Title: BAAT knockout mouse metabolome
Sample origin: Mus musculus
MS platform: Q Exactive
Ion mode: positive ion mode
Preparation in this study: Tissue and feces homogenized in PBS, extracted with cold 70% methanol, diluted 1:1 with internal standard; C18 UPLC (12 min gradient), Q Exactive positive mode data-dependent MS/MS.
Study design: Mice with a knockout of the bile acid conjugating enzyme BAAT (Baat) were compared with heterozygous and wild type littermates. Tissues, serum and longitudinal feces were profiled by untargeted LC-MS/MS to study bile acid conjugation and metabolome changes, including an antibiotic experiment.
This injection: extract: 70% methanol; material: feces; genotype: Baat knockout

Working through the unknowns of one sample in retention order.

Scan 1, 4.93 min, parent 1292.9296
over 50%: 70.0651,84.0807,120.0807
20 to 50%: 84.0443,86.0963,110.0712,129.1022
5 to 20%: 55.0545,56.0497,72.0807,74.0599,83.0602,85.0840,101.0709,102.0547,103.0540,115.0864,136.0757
By mass alone: 136.0757 C8H10NO+, 129.1022 C6H13N2O+, 120.0807 C8H10N+, 115.0864 C5H11N2O+, 110.0712 C5H8N3+, 103.0540 C8H7+, 102.0547 C4H8NO2+, 101.0709 C4H9N2O+, 86.0963 C5H12N+, 84.0807 C5H10N+, 84.0443 C4H6NO+, 83.0602 C4H7N2+, 74.0599 C3H8NO+, 72.0807 C4H10N+, 70.0651 C4H8N+, 56.0497 C3H6N+, 55.0545 C4H7+. Commonly read as 120.0807 (phenylalanine immonium), 110.0712 (histidine immonium), 86.0963 (leucine or isoleucine immonium), though other structures fit.

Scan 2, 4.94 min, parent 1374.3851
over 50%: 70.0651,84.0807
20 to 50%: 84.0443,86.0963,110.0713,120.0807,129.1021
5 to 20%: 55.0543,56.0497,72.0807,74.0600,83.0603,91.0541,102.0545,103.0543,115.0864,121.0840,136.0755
By mass alone: 136.0755 C8H10NO+, 129.1021 C6H13N2O+, 120.0807 C8H10N+, 115.0864 C5H11N2O+, 110.0713 C5H8N3+, 103.0543 C8H7+, 102.0545 C4H8NO2+, 91.0541 C7H7+, 86.0963 C5H12N+, 84.0807 C5H10N+, 84.0443 C4H6NO+, 83.0603 C4H7N2+, 74.0600 C3H8NO+, 72.0807 C4H10N+, 70.0651 C4H8N+, 56.0497 C3H6N+, 55.0543 C4H7+. Commonly read as 136.0755 (tyrosine immonium), 120.0807 (phenylalanine immonium), 110.0713 (histidine immonium), though other structures fit.

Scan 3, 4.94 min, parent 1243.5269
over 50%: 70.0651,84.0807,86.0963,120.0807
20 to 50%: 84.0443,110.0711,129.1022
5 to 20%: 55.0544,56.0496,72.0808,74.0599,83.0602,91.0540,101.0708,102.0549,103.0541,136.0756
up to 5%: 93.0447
By mass alone: 136.0756 C8H10NO+, 129.1022 C6H13N2O+, 120.0807 C8H10N+, 110.0711 C5H8N3+, 103.0541 C8H7+, 102.0549 C4H8NO2+, 101.0708 C4H9N2O+, 91.0540 C7H7+, 86.0963 C5H12N+, 84.0807 C5H10N+, 84.0443 C4H6NO+, 83.0602 C4H7N2+, 74.0599 C3H8NO+, 72.0808 C4H10N+, 70.0651 C4H8N+, 56.0496 C3H6N+, 55.0544 C4H7+. Commonly read as 120.0807 (phenylalanine immonium), 110.0711 (histidine immonium), 86.0963 (leucine or isoleucine immonium), though other structures fit.

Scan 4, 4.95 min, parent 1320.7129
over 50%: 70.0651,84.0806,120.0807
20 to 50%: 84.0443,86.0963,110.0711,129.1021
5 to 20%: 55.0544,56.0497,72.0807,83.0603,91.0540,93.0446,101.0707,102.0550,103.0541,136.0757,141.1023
By mass alone: 141.1023 C7H13N2O+, 136.0757 C8H10NO+, 129.1021 C6H13N2O+, 120.0807 C8H10N+, 110.0711 C5H8N3+, 103.0541 C8H7+, 102.0550 C4H8NO2+, 101.0707 C4H9N2O+, 93.0446 C5H5N2+, 91.0540 C7H7+, 86.0963 C5H12N+, 84.0806 C5H10N+, 84.0443 C4H6NO+, 83.0603 C4H7N2+, 72.0807 C4H10N+, 70.0651 C4H8N+, 56.0497 C3H6N+, 55.0544 C4H7+. Commonly read as 136.0757 (tyrosine immonium), 120.0807 (phenylalanine immonium), 110.0711 (histidine immonium), though other structures fit.

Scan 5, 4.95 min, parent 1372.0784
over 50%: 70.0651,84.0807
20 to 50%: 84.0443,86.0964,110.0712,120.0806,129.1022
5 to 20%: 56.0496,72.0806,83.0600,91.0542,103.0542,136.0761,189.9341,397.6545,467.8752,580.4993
By mass alone: 136.0761 C8H10NO+, 129.1022 C6H13N2O+, 120.0806 C8H10N+, 110.0712 C5H8N3+, 103.0542 C8H7+, 91.0542 C7H7+, 86.0964 C5H12N+, 84.0807 C5H10N+, 84.0443 C4H6NO+, 83.0600 C4H7N2+, 72.0806 C4H10N+, 70.0651 C4H8N+, 56.0496 C3H6N+. Commonly read as 120.0806 (phenylalanine immonium), 110.0712 (histidine immonium), 86.0964 (leucine or isoleucine immonium), though other structures fit.

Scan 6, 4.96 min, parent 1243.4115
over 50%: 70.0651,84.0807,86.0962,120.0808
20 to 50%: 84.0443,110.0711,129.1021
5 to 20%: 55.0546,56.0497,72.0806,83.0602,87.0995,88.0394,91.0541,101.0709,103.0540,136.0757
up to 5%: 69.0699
By mass alone: 136.0757 C8H10NO+, 129.1021 C6H13N2O+, 120.0808 C8H10N+, 110.0711 C5H8N3+, 103.0540 C8H7+, 101.0709 C4H9N2O+, 91.0541 C7H7+, 88.0394 C3H6NO2+, 86.0962 C5H12N+, 84.0807 C5H10N+, 84.0443 C4H6NO+, 83.0602 C4H7N2+, 72.0806 C4H10N+, 70.0651 C4H8N+, 56.0497 C3H6N+, 55.0546 C4H7+. Commonly read as 136.0757 (tyrosine immonium), 120.0808 (phenylalanine immonium), 110.0711 (histidine immonium), though other structures fit.

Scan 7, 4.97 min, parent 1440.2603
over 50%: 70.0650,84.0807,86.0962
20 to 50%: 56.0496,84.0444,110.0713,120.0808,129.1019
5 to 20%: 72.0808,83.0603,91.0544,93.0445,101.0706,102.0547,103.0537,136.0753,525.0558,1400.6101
By mass alone: 136.0753 C8H10NO+, 129.1019 C6H13N2O+, 120.0808 C8H10N+, 110.0713 C5H8N3+, 103.0537 C8H7+, 102.0547 C4H8NO2+, 101.0706 C4H9N2O+, 93.0445 C5H5N2+, 91.0544 C7H7+, 86.0962 C5H12N+, 84.0807 C5H10N+, 84.0444 C4H6NO+, 83.0603 C4H7N2+, 72.0808 C4H10N+, 70.0650 C4H8N+, 56.0496 C3H6N+. Commonly read as 120.0808 (phenylalanine immonium), 110.0713 (histidine immonium), 86.0962 (leucine or isoleucine immonium), though other structures fit.

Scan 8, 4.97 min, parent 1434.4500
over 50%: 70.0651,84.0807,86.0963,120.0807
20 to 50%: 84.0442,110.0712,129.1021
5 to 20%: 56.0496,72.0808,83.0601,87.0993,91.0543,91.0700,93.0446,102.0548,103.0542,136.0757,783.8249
By mass alone: 136.0757 C8H10NO+, 129.1021 C6H13N2O+, 120.0807 C8H10N+, 110.0712 C5H8N3+, 103.0542 C8H7+, 102.0548 C4H8NO2+, 93.0446 C5H5N2+, 91.0543 C7H7+, 86.0963 C5H12N+, 84.0807 C5H10N+, 84.0442 C4H6NO+, 83.0601 C4H7N2+, 72.0808 C4H10N+, 70.0651 C4H8N+, 56.0496 C3H6N+. Commonly read as 136.0757 (tyrosine immonium), 120.0807 (phenylalanine immonium), 110.0712 (histidine immonium), though other structures fit.

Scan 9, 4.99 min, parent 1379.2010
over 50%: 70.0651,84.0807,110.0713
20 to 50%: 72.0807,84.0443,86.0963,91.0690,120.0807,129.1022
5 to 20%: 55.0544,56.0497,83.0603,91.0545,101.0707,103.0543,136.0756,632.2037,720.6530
By mass alone: 136.0756 C8H10NO+, 129.1022 C6H13N2O+, 120.0807 C8H10N+, 110.0713 C5H8N3+, 103.0543 C8H7+, 101.0707 C4H9N2O+, 91.0545 C7H7+, 86.0963 C5H12N+, 84.0807 C5H10N+, 84.0443 C4H6NO+, 83.0603 C4H7N2+, 72.0807 C4H10N+, 70.0651 C4H8N+, 56.0497 C3H6N+, 55.0544 C4H7+. Commonly read as 136.0756 (tyrosine immonium), 120.0807 (phenylalanine immonium), 110.0713 (histidine immonium), though other structures fit.

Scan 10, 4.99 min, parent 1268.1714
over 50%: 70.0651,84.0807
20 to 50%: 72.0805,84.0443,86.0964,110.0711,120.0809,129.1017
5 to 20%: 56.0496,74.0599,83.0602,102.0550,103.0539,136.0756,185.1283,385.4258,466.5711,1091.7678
By mass alone: 136.0756 C8H10NO+, 129.1017 C6H13N2O+, 120.0809 C8H10N+, 110.0711 C5H8N3+, 103.0539 C8H7+, 102.0550 C4H8NO2+, 86.0964 C5H12N+, 84.0807 C5H10N+, 84.0443 C4H6NO+, 83.0602 C4H7N2+, 74.0599 C3H8NO+, 72.0805 C4H10N+, 70.0651 C4H8N+, 56.0496 C3H6N+. Commonly read as 136.0756 (tyrosine immonium), 120.0809 (phenylalanine immonium), 110.0711 (histidine immonium), though other structures fit.

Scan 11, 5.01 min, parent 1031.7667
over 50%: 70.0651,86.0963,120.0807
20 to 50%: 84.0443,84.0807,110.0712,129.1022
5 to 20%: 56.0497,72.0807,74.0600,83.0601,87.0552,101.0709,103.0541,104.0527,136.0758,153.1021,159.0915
By mass alone: 159.0915 C10H11N2+, 153.1021 C8H13N2O+, 136.0758 C8H10NO+, 129.1022 C6H13N2O+, 120.0807 C8H10N+, 110.0712 C5H8N3+, 103.0541 C8H7+, 101.0709 C4H9N2O+, 87.0552 C3H7N2O+, 86.0963 C5H12N+, 84.0807 C5H10N+, 84.0443 C4H6NO+, 83.0601 C4H7N2+, 74.0600 C3H8NO+, 72.0807 C4H10N+, 70.0651 C4H8N+, 56.0497 C3H6N+. Commonly read as 120.0807 (phenylalanine immonium), 110.0712 (histidine immonium), 86.0963 (leucine or isoleucine immonium), though other structures fit.

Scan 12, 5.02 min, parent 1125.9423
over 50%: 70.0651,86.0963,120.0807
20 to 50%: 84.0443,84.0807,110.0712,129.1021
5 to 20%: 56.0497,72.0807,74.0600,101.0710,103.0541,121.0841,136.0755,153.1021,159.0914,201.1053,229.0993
By mass alone: 159.0914 C10H11N2+, 153.1021 C8H13N2O+, 136.0755 C8H10NO+, 129.1021 C6H13N2O+, 120.0807 C8H10N+, 110.0712 C5H8N3+, 103.0541 C8H7+, 101.0710 C4H9N2O+, 86.0963 C5H12N+, 84.0807 C5H10N+, 84.0443 C4H6NO+, 74.0600 C3H8NO+, 72.0807 C4H10N+, 70.0651 C4H8N+, 56.0497 C3H6N+. Commonly read as 120.0807 (phenylalanine immonium), 110.0712 (histidine immonium), 86.0963 (leucine or isoleucine immonium), though other structures fit.

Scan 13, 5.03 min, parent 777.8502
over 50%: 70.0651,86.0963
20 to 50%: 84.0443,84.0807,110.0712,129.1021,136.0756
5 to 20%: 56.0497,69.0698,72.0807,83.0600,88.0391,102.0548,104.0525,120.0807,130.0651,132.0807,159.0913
By mass alone: 159.0913 C10H11N2+, 136.0756 C8H10NO+, 132.0807 C9H10N+, 130.0651 C9H8N+, 129.1021 C6H13N2O+, 120.0807 C8H10N+, 110.0712 C5H8N3+, 102.0548 C4H8NO2+, 88.0391 C3H6NO2+, 86.0963 C5H12N+, 84.0807 C5H10N+, 84.0443 C4H6NO+, 83.0600 C4H7N2+, 72.0807 C4H10N+, 70.0651 C4H8N+, 69.0698 C5H9+, 56.0497 C3H6N+. Commonly read as 159.0913 (tryptophan immonium), 136.0756 (tyrosine immonium), 110.0712 (histidine immonium), though other structures fit.

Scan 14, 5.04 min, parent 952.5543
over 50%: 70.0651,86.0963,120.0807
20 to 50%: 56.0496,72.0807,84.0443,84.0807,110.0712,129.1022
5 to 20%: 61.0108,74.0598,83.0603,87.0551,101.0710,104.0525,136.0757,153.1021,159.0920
By mass alone: 159.0920 C10H11N2+, 153.1021 C8H13N2O+, 136.0757 C8H10NO+, 129.1022 C6H13N2O+, 120.0807 C8H10N+, 110.0712 C5H8N3+, 101.0710 C4H9N2O+, 87.0551 C3H7N2O+, 86.0963 C5H12N+, 84.0807 C5H10N+, 84.0443 C4H6NO+, 83.0603 C4H7N2+, 74.0598 C3H8NO+, 72.0807 C4H10N+, 70.0651 C4H8N+, 56.0496 C3H6N+. Commonly read as 120.0807 (phenylalanine immonium), 110.0712 (histidine immonium), 86.0963 (leucine or isoleucine immonium), though other structures fit.

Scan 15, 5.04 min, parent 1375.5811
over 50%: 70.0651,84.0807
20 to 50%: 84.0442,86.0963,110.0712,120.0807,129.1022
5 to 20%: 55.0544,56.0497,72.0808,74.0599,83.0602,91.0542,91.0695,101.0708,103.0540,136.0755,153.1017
By mass alone: 153.1017 C8H13N2O+, 136.0755 C8H10NO+, 129.1022 C6H13N2O+, 120.0807 C8H10N+, 110.0712 C5H8N3+, 103.0540 C8H7+, 101.0708 C4H9N2O+, 91.0542 C7H7+, 86.0963 C5H12N+, 84.0807 C5H10N+, 84.0442 C4H6NO+, 83.0602 C4H7N2+, 74.0599 C3H8NO+, 72.0808 C4H10N+, 70.0651 C4H8N+, 56.0497 C3H6N+, 55.0544 C4H7+. Commonly read as 120.0807 (phenylalanine immonium), 110.0712 (histidine immonium), 86.0963 (leucine or isoleucine immonium), though other structures fit.

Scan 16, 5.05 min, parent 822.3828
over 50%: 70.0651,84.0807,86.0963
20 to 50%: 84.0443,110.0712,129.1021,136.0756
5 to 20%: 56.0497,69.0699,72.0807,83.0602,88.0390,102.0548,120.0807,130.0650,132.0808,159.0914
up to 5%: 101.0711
By mass alone: 159.0914 C10H11N2+, 136.0756 C8H10NO+, 132.0808 C9H10N+, 130.0650 C9H8N+, 129.1021 C6H13N2O+, 120.0807 C8H10N+, 110.0712 C5H8N3+, 102.0548 C4H8NO2+, 88.0390 C3H6NO2+, 86.0963 C5H12N+, 84.0807 C5H10N+, 84.0443 C4H6NO+, 83.0602 C4H7N2+, 72.0807 C4H10N+, 70.0651 C4H8N+, 69.0699 C5H9+, 56.0497 C3H6N+. Commonly read as 136.0756 (tyrosine immonium), 110.0712 (histidine immonium), 86.0963 (leucine or isoleucine immonium), though other structures fit.

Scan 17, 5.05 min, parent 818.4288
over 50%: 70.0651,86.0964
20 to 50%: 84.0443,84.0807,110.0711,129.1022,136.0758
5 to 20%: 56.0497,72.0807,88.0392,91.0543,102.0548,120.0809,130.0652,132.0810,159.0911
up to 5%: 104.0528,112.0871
Tentative composition C39H60N7O12+. Another ion of the same compound would help confirm this. Estimated probability 0.77.
Assigned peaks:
  m/z 159.0911 C10H11N2+
  m/z 136.0758 C8H10NO+
  m/z 132.0810 C9H10N+
  m/z 130.0652 C9H8N+
  m/z 129.1022 C6H13N2O+
  m/z 120.0809 C8H10N+
  m/z 112.0871 C5H10N3+
  m/z 110.0711 C5H8N3+
  m/z 102.0548 C4H8NO2+
  m/z 91.0543 C7H7+
  m/z 88.0392 C3H6NO2+
  m/z 86.0964 C5H12N+
  m/z 84.0807 C5H10N+
  m/z 84.0443 C4H6NO+
  m/z 72.0807 C4H10N+
  m/z 70.0651 C4H8N+
  m/z 56.0497 C3H6N+

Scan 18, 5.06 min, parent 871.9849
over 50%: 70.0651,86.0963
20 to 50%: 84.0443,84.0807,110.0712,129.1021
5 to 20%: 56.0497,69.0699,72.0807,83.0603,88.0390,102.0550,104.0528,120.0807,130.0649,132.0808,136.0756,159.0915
By mass alone: 159.0915 C10H11N2+, 136.0756 C8H10NO+, 132.0808 C9H10N+, 130.0649 C9H8N+, 129.1021 C6H13N2O+, 120.0807 C8H10N+, 110.0712 C5H8N3+, 102.0550 C4H8NO2+, 88.0390 C3H6NO2+, 86.0963 C5H12N+, 84.0807 C5H10N+, 84.0443 C4H6NO+, 83.0603 C4H7N2+, 72.0807 C4H10N+, 70.0651 C4H8N+, 69.0699 C5H9+, 56.0497 C3H6N+. Commonly read as 136.0756 (tyrosine immonium), 110.0712 (histidine immonium), 86.0963 (leucine or isoleucine immonium), though other structures fit.

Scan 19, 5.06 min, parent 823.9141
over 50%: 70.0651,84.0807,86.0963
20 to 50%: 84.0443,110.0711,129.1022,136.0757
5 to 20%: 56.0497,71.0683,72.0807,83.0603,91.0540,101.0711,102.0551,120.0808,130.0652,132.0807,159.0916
By mass alone: 159.0916 C10H11N2+, 136.0757 C8H10NO+, 132.0807 C9H10N+, 130.0652 C9H8N+, 129.1022 C6H13N2O+, 120.0808 C8H10N+, 110.0711 C5H8N3+, 102.0551 C4H8NO2+, 101.0711 C4H9N2O+, 91.0540 C7H7+, 86.0963 C5H12N+, 84.0807 C5H10N+, 84.0443 C4H6NO+, 83.0603 C4H7N2+, 72.0807 C4H10N+, 70.0651 C4H8N+, 56.0497 C3H6N+. Commonly read as 159.0916 (tryptophan immonium), 136.0757 (tyrosine immonium), 120.0808 (phenylalanine immonium), though other structures fit.

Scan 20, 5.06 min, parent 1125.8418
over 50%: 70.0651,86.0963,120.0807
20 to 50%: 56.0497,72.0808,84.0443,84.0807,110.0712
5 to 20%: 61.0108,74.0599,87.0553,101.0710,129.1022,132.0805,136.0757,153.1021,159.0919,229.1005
By mass alone: 159.0919 C10H11N2+, 153.1021 C8H13N2O+, 136.0757 C8H10NO+, 132.0805 C9H10N+, 129.1022 C6H13N2O+, 120.0807 C8H10N+, 110.0712 C5H8N3+, 101.0710 C4H9N2O+, 87.0553 C3H7N2O+, 86.0963 C5H12N+, 84.0807 C5H10N+, 84.0443 C4H6NO+, 74.0599 C3H8NO+, 72.0808 C4H10N+, 70.0651 C4H8N+, 56.0497 C3H6N+. Commonly read as 120.0807 (phenylalanine immonium), 110.0712 (histidine immonium), 86.0963 (leucine or isoleucine immonium), though other structures fit.

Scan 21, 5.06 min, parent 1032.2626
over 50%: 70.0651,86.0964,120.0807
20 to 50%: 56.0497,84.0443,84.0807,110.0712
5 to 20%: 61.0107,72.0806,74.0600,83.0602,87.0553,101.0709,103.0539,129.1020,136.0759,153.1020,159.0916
By mass alone: 159.0916 C10H11N2+, 153.1020 C8H13N2O+, 136.0759 C8H10NO+, 129.1020 C6H13N2O+, 120.0807 C8H10N+, 110.0712 C5H8N3+, 103.0539 C8H7+, 101.0709 C4H9N2O+, 87.0553 C3H7N2O+, 86.0964 C5H12N+, 84.0807 C5H10N+, 84.0443 C4H6NO+, 83.0602 C4H7N2+, 74.0600 C3H8NO+, 72.0806 C4H10N+, 70.0651 C4H8N+, 56.0497 C3H6N+. Commonly read as 120.0807 (phenylalanine immonium), 110.0712 (histidine immonium), 86.0964 (leucine or isoleucine immonium), though other structures fit.

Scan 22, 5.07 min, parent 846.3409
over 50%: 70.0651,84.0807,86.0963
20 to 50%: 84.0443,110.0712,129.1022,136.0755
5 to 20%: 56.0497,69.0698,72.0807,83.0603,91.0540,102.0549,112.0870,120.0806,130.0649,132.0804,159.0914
By mass alone: 159.0914 C10H11N2+, 136.0755 C8H10NO+, 132.0804 C9H10N+, 130.0649 C9H8N+, 129.1022 C6H13N2O+, 120.0806 C8H10N+, 112.0870 C5H10N3+, 110.0712 C5H8N3+, 102.0549 C4H8NO2+, 91.0540 C7H7+, 86.0963 C5H12N+, 84.0807 C5H10N+, 84.0443 C4H6NO+, 83.0603 C4H7N2+, 72.0807 C4H10N+, 70.0651 C4H8N+, 69.0698 C5H9+, 56.0497 C3H6N+. Commonly read as 136.0755 (tyrosine immonium), 120.0806 (phenylalanine immonium), 110.0712 (histidine immonium), though other structures fit.

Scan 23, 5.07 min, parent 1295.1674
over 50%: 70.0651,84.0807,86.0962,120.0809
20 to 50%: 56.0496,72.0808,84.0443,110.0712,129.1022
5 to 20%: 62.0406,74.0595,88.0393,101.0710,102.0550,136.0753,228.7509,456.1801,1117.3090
By mass alone: 136.0753 C8H10NO+, 129.1022 C6H13N2O+, 120.0809 C8H10N+, 110.0712 C5H8N3+, 102.0550 C4H8NO2+, 101.0710 C4H9N2O+, 88.0393 C3H6NO2+, 86.0962 C5H12N+, 84.0807 C5H10N+, 84.0443 C4H6NO+, 74.0595 C3H8NO+, 72.0808 C4H10N+, 70.0651 C4H8N+, 56.0496 C3H6N+. Commonly read as 136.0753 (tyrosine immonium), 120.0809 (phenylalanine immonium), 110.0712 (histidine immonium), though other structures fit.

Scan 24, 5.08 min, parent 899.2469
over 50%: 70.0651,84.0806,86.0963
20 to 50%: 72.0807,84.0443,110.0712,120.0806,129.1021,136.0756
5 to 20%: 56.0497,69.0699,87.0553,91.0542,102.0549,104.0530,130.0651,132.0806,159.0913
By mass alone: 159.0913 C10H11N2+, 136.0756 C8H10NO+, 132.0806 C9H10N+, 130.0651 C9H8N+, 129.1021 C6H13N2O+, 120.0806 C8H10N+, 110.0712 C5H8N3+, 102.0549 C4H8NO2+, 91.0542 C7H7+, 87.0553 C3H7N2O+, 86.0963 C5H12N+, 84.0806 C5H10N+, 84.0443 C4H6NO+, 72.0807 C4H10N+, 70.0651 C4H8N+, 69.0699 C5H9+, 56.0497 C3H6N+. Commonly read as 136.0756 (tyrosine immonium), 120.0806 (phenylalanine immonium), 110.0712 (histidine immonium), though other structures fit.

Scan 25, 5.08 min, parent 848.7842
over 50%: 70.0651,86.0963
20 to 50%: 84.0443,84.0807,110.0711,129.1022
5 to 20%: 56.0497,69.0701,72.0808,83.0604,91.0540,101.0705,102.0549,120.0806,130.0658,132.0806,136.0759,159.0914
By mass alone: 159.0914 C10H11N2+, 136.0759 C8H10NO+, 132.0806 C9H10N+, 129.1022 C6H13N2O+, 120.0806 C8H10N+, 110.0711 C5H8N3+, 102.0549 C4H8NO2+, 101.0705 C4H9N2O+, 91.0540 C7H7+, 86.0963 C5H12N+, 84.0807 C5H10N+, 84.0443 C4H6NO+, 83.0604 C4H7N2+, 72.0808 C4H10N+, 70.0651 C4H8N+, 69.0701 C5H9+, 56.0497 C3H6N+. Commonly read as 136.0759 (tyrosine immonium), 120.0806 (phenylalanine immonium), 110.0711 (histidine immonium), though other structures fit.
